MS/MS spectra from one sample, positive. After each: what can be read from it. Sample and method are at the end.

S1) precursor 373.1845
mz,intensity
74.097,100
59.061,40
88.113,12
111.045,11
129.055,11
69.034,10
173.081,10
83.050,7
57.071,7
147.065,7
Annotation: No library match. Formula: undetermined. Fragments with one fitting formula: 88.113 C5H14N+, 74.097 C4H12N+, 69.034 C4H5O+, 59.061 C2H7N2+, 57.071 C4H9+. Observed at 1.7 min.

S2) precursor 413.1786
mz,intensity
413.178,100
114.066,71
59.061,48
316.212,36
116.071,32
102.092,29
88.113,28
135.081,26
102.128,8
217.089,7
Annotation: The ion is C18H30NaO9+. This ion alone may not settle the call. Observed at 1.7 min.

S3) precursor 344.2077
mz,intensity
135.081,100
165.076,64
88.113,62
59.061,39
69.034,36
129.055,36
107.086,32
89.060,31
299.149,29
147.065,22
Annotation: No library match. Candidate ion formulas, none certain: C17H30NO6+, score 0.70. Under C17H30NO6+: assigned ions: 299.149 C15H23O6+, 165.076 C6H13O5+, 147.065 C6H11O4+, 135.081 C9H11O+, 129.055 C6H9O3+, 107.086 C8H11+, 89.060 C4H9O2+, 69.034 C4H5O+. Observed at 1.8 min.

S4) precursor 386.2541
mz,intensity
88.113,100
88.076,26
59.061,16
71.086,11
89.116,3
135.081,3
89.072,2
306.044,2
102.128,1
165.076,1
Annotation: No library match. Formula: undetermined. Fragments with one fitting formula: 88.113 C5H14N+, 88.076 C4H10NO+, 71.086 C5H11+, 59.061 C2H7N2+. Observed at 1.8 min.

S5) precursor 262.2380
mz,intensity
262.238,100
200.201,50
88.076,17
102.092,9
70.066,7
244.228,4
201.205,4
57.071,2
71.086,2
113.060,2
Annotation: Tentatively 2-[2-(2-hydroxyethoxy)ethyl-octylamino]ethanol, CCCCCCCCN(CCO)CCOCCO (C14H31NO3, [M+H]+). Likely class: Organonitrogen compounds. Confidence 0.70. Observed at 1.8 min.
Possible structures for C14H31NO3 [M+H]+ (probability): 0.70 2-[2-(2-hydroxyethoxy)ethyl-octylamino]ethanol, CCCCCCCCN(CCO)CCOCCO; 0.30 something else
Peak formulas, by exact mass: 57.071 C4H9+; 70.066 C4H8N+; 71.086 C5H11+; 88.076 C4H10NO+; 102.092 C5H12NO+; 200.201 C12H26NO+ loss of C2H6O2; 244.228 C14H30NO2+ loss of H2O; 262.238 precursor

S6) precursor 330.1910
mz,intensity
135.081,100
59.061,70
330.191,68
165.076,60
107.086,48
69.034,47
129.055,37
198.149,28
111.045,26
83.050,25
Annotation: Ion formula probably C16H28NO6+. Confidence 0.50. Observed at 1.8 min.
Peak formulas, by exact mass: 69.034 C4H5O+; 83.050 C5H7O+; 107.086 C8H11+; 111.045 C6H7O2+; 129.055 C6H9O3+; 135.081 C9H11O+; 165.076 C6H13O5+; 198.149 C11H20NO2+; 330.191 precursor

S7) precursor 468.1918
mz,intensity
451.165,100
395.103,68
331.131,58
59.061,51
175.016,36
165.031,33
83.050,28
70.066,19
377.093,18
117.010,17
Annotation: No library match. Candidate ion formulas, none certain: C20H30N5O6S+, score 0.22; C21H31N3O7P+, score 0.15. Fragments with one fitting formula: 70.066 C4H8N+, 59.061 C2H7N2+. Observed at 1.8 min.

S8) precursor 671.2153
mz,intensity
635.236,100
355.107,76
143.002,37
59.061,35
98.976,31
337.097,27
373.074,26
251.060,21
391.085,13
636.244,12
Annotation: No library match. Formula: undetermined. Fragments with one fitting formula: 59.061 C2H7N2+. Observed at 1.8 min.

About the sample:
Source: Homo sapiens
Mass spectrometer: Q-Exactive
Preparation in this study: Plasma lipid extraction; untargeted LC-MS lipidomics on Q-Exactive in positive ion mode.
Clinical group: early-stage lung cancer
Method: positive mode LC-MS, Q-Exactive
Material: plasma
Study: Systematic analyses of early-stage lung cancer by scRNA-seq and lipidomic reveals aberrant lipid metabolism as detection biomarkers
